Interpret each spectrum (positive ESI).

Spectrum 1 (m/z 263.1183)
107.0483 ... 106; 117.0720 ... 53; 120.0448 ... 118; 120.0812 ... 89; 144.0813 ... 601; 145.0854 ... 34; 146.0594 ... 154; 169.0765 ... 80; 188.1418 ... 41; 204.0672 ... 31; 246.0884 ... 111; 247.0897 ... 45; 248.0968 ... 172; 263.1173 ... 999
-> Formula candidates: C17H15N2O+ (score 0.97, explains 41%). If right, neutral C17H14N2O, [M+H]+. Under C17H15N2O+: fragment formulas: 169.0765 C11H9N2+, 144.0813 C10H10N+, 120.0812 C8H10N+, 120.0448 C7H6NO+. RT 4.2 min.

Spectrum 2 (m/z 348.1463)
107.0499 ... 529 "C7H7O+"; 108.0530 ... 32; 136.0619 ... 999 "C5H6N5+"; 137.0645 ... 59; 148.0623 ... 872 "C6H6N5+"; 149.0643 ... 63; 242.1032 ... 409; 243.1074 ... 55
-> C19H18N5O2+; most likely C19H17N5O2 as [M+H]+. No structure assigned. (p = 0.73). RT 3.7 min.

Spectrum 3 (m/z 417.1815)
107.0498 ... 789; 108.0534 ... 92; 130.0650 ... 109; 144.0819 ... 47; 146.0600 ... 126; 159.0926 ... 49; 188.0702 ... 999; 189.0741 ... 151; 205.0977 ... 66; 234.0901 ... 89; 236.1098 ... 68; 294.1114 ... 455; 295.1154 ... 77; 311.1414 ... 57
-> C25H25N2O4+; most likely C25H24N2O4 as [M+H]+. No structure assigned. RT 4.2 min.

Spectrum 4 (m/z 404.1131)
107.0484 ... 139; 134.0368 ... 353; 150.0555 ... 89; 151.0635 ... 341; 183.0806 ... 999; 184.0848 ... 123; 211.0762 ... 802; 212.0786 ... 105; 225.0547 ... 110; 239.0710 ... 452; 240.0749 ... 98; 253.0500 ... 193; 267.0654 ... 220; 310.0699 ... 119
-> Formula candidates: C15H22N3O8S+ (score 0.48, explains 91%). RT 3.8 min.

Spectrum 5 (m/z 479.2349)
107.0502 ... 221 "C7H7O+"; 121.0267 ... 36; 129.1039 ... 43; 236.1091 ... 62; 237.1087 ... 28; 250.1169 ... 40; 328.1379 ... 32; 342.1452 ... 41; 356.1643 ... 138; 357.1667 ... 34; 434.1790 ... 75; 448.1918 ... 999 "C30H26NO3+ (CH5N lost)"; 449.1990 ... 279 "C30H27NO3+•"; 462.2072 ... 165 "C31H28NO3+ (NH3 lost)"
-> C31H31N2O3+; most likely C31H30N2O3 as [M+H]+. No structure assigned. A better scan would help confirm this. (p = 0.80). RT 4.8 min.

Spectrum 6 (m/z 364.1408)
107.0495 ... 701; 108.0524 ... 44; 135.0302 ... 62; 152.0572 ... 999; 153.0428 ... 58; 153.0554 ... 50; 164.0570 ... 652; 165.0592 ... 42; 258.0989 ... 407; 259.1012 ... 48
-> Tentative composition C18H22NO7+. A better scan would help confirm this. RT 4.1 min.

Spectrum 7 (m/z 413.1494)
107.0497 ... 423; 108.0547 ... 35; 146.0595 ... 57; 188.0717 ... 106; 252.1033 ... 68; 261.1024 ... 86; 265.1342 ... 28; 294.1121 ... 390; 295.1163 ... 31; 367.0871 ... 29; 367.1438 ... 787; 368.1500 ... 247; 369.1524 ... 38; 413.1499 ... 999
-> C25H21N2O4+; most likely C25H20N2O4 as [M+H]+. No structure assigned. RT 4.5 min.

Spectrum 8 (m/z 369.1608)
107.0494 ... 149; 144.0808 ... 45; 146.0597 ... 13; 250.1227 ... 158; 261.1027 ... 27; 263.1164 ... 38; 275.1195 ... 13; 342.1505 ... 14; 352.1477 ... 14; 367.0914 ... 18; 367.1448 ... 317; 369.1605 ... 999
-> C24H21N2O2+; most likely C24H20N2O2 as [M+H]+. No structure assigned. RT 4.7 min.

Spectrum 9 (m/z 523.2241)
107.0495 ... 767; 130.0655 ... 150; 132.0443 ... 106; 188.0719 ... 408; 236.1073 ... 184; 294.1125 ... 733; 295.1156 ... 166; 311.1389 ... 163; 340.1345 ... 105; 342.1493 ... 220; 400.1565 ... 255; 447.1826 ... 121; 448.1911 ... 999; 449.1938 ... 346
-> Fragments with one fitting formula: 130.0655 C9H8N+, 107.0495 C7H7O+. Commonly read as 130.0655 (indole methylene), though other structures fit. RT 4.7 min.

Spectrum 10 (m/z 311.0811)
92.0503 ... 182 "C6H6N+ (*c1ccc(N)cc1)"; 108.0449 ... 346 "C6H6NO+"; 127.0509 ... 35; 141.0533 ... 43; 154.0610 ... 115 "C6H8N3O2+ (*Nc1cc(OC)nc(OC)n1)"; 155.0694 ... 86; 156.0116 ... 390 "C6H6NO2S+ (*S(=O)(=O)c1ccc(N)cc1)"; 156.0770 ... 999 "C6H10N3O2+ (*Nc1cc(OC)nc(OC)n1)"; 157.0799 ... 65; 173.0585 ... 71; 218.0230 ... 82 "C6H8N3O4S+ (*S(=O)(=O)Nc1cc(OC)nc(OC)n1)"; 230.0797 ... 43; 245.1035 ... 112 "C12H13N4O2+ (H2O2S lost)"; 311.0811 ... 205 "C12H15N4O4S+ precursor"
-> [M+H]+ of C12H14N4O4S, probably Sulfadimethoxine, COc1cc(NS(=O)(=O)c2ccc(N)cc2)nc(OC)n1. Likely class: Benzene and substituted derivatives. (p = 0.79). RT 4.4 min.
Structure candidates for C12H14N4O4S [M+H]+, most likely first: 0.79 Sulfadimethoxine, COc1cc(NS(=O)(=O)c2ccc(N)cc2)nc(OC)n1 | 0.09 sulphamoprine, COc1cc(OC)nc(NS(=O)(=O)c2ccc(N)cc2)n1 | 0.05 Sulfadoxine, COc1ncnc(NS(=O)(=O)c2ccc(N)cc2)c1OC | 0.07 none of these

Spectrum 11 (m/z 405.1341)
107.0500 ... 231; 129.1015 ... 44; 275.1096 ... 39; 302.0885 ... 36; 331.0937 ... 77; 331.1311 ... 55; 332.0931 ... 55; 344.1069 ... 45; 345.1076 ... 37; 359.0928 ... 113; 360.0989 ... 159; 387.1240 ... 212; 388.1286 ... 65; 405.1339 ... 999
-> Precursor loses H2O to 387.1240, C2H6O to 359.0928. Fragments with one fitting formula: 107.0500 C7H7O+. RT 4.3 min.

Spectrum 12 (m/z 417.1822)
86.0992 ... 106; 107.0497 ... 999 "C7H7O+"; 132.0816 ... 74 "C9H10N+"; 136.0770 ... 261 "C8H10NO+"; 147.1131 ... 147 "C6H15N2O2+"; 159.0926 ... 226 "C10H11N2+"; 191.0823 ... 288 "C10H11N2O2+"; 234.0907 ... 120; 236.1064 ... 100; 322.1550 ... 183; 341.1397 ... 86; 342.1484 ... 646; 343.1550 ... 200; 350.1472 ... 169
-> Tentative composition C25H25N2O4+. A better scan would help confirm this. (p = 0.75). RT 4.4 min.

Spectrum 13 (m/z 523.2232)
107.0500 ... 630 "C7H7O+"; 188.0698 ... 165; 236.1068 ... 360; 237.1100 ... 67; 294.1128 ... 999 "C18H16NO3+"; 295.1172 ... 217; 311.1390 ... 174; 340.1338 ... 53 "C23H18NO2+ (C9H13NO3 lost)"; 342.1493 ... 212 "C23H20NO2+ (C9H11NO3 lost)"; 400.1544 ... 466; 401.1587 ... 142; 417.1806 ... 67; 506.1976 ... 125 "C32H28NO5+ (NH3 lost)"; 507.2012 ... 52
-> Tentative composition C32H31N2O5+. (p = 0.69). RT 4.6 min.

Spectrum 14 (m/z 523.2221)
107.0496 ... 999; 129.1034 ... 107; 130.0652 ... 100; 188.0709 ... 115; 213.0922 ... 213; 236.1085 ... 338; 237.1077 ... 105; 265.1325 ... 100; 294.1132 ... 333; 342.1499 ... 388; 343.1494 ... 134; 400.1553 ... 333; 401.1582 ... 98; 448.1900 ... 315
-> Precursor loses C2H5NO2 to 448.1900. Fragments with one fitting formula: 130.0652 C9H8N+, 107.0496 C7H7O+. RT 4.7 min.

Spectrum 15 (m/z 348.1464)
107.0504 ... 465 "C7H7O+"; 108.0543 ... 37; 119.0350 ... 23; 129.1027 ... 27; 132.0463 ... 30; 136.0620 ... 999 "C5H6N5+"; 137.0621 ... 49; 213.0903 ... 24; 242.1038 ... 437 "C12H12N5O+ (C7H6O lost)"; 243.1058 ... 30; 348.1452 ... 32 "C19H18N5O2+ precursor"
-> C19H18N5O2+; most likely C19H17N5O2 as [M+H]+. No structure assigned. (p = 0.75). RT 3.3 min.

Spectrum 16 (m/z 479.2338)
107.0496 ... 446 "C7H7O+"; 108.0546 ... 34; 250.1229 ... 354 "C17H16NO+"; 251.1262 ... 55; 274.1220 ... 41; 340.1339 ... 36; 354.1515 ... 33; 355.1571 ... 44; 356.1648 ... 289 "C24H22NO2+ (C7H9NO lost)"; 357.1703 ... 100; 368.1671 ... 82 "C25H22NO2+ (C6H9NO lost)"; 462.2075 ... 999 "C31H28NO3+ (NH3 lost)"; 463.2114 ... 366; 464.2134 ... 56
-> C31H31N2O3+; most likely C31H30N2O3 as [M+H]+. No structure assigned. Likely class: Indoles and derivatives. A better scan would help confirm this. (p = 0.85). RT 4.7 min.

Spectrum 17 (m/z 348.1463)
107.0499 ... 430 "C7H7O+"; 108.0535 ... 20; 132.0455 ... 20; 136.0622 ... 999 "C5H6N5+"; 137.0643 ... 60; 242.1037 ... 385 "C12H12N5O+ (C7H6O lost)"; 243.1072 ... 52; 348.1461 ... 21 "C19H18N5O2+ precursor"
-> C19H18N5O2+; most likely C19H17N5O2 as [M+H]+. No structure assigned. (p = 0.75). RT 3.4 min.

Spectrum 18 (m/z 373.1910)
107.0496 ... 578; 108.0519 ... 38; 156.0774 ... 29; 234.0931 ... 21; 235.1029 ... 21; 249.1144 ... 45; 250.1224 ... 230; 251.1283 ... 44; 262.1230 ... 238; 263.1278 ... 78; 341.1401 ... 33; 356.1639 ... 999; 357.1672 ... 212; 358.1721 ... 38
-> The ion is C24H25N2O2+. A better scan would help confirm this. RT 4.5 min.

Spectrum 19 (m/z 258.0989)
95.0504 ... 25; 105.0450 ... 20; 107.0495 ... 882 "C7H7O+ (C5H5N5O lost)"; 108.0538 ... 48; 110.0353 ... 91 "C4H4N3O+ (C8H8N2O lost)"; 135.0300 ... 262 "C5H3N4O+ (C7H9NO lost)"; 136.0290 ... 26; 152.0570 ... 999 "C5H6N5O+ (C7H6O lost)"; 153.0406 ... 340 "C5H5N4O2+ (C7H7N lost)"; 164.0574 ... 639 "C6H6N5O+ (C6H6O lost)"; 165.0573 ... 37; 258.0989 ... 71 "C12H12N5O2+ precursor"
-> Tentatively 2-[(4-hydroxyphenyl)methylamino]-1,7-dihydropurin-6-one, O=c1[nH]c(NCc2ccc(O)cc2)nc2nc[nH]c12 or a related isomer (C12H11N5O2, [M+H]+). Likely class: Imidazopyrimidines. (p = 0.51). RT 3.5 min.
Structure candidates for C12H11N5O2 [M+H]+, most likely first: 0.40 2-[(4-hydroxyphenyl)methylamino]-1,7-dihydropurin-6-one, O=c1[nH]c(NCc2ccc(O)cc2)nc2nc[nH]c12 | 0.60 none of these

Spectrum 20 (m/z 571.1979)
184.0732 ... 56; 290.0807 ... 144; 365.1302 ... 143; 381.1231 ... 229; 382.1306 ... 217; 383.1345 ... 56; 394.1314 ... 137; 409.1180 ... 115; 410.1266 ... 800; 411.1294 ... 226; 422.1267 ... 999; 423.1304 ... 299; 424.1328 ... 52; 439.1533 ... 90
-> Unknown. RT 4.6 min.

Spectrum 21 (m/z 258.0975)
107.0494 ... 563 "C7H7O+ (C5H5N5O lost)"; 108.0530 ... 41; 110.0704 ... 56; 135.0298 ... 213 "C5H3N4O+ (C7H9NO lost)"; 152.0569 ... 999 "C5H6N5O+ (C7H6O lost)"; 153.0388 ... 171
-> Tentative composition C12H12N5O2+. (p = 0.56). RT 1.3 min.

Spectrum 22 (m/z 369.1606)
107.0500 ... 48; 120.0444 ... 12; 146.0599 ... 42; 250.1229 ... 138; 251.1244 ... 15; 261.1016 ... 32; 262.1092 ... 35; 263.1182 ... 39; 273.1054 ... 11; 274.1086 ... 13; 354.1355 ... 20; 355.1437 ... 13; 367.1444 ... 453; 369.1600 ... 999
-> C24H21N2O2+; most likely C24H20N2O2 as [M+H]+. No structure assigned. RT 4.8 min.

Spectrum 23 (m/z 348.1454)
107.0497 ... 358 "C7H7O+"; 108.0566 ... 33; 136.0624 ... 999 "C5H6N5+"; 137.0640 ... 58; 242.1046 ... 119 "C12H12N5O+ (C7H6O lost)"
-> C19H18N5O2+; most likely C19H17N5O2 as [M+H]+. No structure assigned. (p = 0.75). RT 3.2 min.

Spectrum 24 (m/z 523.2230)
107.0497 ... 544 "C7H7O+"; 236.1077 ... 503 "C16H14NO+"; 237.1109 ... 93; 294.1128 ... 999 "C18H16NO3+"; 295.1167 ... 211; 311.1388 ... 300; 340.1329 ... 79; 342.1490 ... 461 "C23H20NO2+ (C9H11NO3 lost)"; 343.1518 ... 115; 400.1541 ... 615; 401.1578 ... 173; 417.1811 ... 81 "C25H25N2O4+ (C7H6O lost)"; 506.1956 ... 243; 507.1992 ... 88
-> Tentative composition C32H31N2O5+. (p = 0.69). RT 4.6 min.

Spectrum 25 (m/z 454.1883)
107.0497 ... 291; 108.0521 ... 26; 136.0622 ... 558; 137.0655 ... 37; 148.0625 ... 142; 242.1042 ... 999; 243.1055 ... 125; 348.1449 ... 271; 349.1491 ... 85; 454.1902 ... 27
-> Fragments with one fitting formula: 148.0625 C6H6N5+, 136.0622 C5H6N5+, 107.0497 C7H7O+. Commonly read as 136.0622 (protonated adenine), though other structures fit. RT 4.1 min.

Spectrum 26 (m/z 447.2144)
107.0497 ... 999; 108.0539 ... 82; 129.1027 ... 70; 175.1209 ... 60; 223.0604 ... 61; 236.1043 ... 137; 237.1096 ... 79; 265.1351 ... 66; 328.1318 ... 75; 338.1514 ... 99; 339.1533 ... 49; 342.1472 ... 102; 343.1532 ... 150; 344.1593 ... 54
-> Fragments with one fitting formula: 129.1027 C6H13N2O+, 107.0497 C7H7O+. RT 4.4 min.

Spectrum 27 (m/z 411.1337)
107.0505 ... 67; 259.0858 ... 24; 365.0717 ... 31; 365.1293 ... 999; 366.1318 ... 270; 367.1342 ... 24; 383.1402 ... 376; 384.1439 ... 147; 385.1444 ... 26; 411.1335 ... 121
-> Precursor loses CO to 383.1402, CH2O2 to 365.1293. RT 4.7 min.

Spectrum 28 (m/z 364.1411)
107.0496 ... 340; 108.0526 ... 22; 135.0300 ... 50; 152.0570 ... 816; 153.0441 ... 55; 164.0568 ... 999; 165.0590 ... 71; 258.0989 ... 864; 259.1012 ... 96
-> Fragments with one fitting formula: 164.0568 C6H6N5O+, 107.0496 C7H7O+. Formula candidates: C19H18N5O3+ (score 0.41, explains 74%). RT 3.5 min.

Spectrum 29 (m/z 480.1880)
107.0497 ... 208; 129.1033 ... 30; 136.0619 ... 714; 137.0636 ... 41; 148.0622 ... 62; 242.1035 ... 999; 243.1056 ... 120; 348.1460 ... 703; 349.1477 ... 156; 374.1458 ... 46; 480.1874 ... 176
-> Precursor loses C5H8O4 to 348.1460. Fragments with one fitting formula: 148.0622 C6H6N5+, 136.0619 C5H6N5+, 107.0497 C7H7O+. Commonly read as 136.0619 (protonated adenine), though other structures fit. RT 4.3 min.

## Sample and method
Source given for the study: food metagenome
Acquired on: maXis
Study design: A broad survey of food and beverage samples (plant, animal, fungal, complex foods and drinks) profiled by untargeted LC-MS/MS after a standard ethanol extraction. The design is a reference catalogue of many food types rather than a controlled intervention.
Sample metadata: extract: ethanol-water (19:1); method: C18 reverse phase UHPLC, ESI positive, Bruker maXis impact HD; food category: food_source_plant; setting: solid material, frozen; material: Bamboo_shoots_cooked_fat_added_in_cooking
Title: GFOP - Food - Beverage - Data set 1
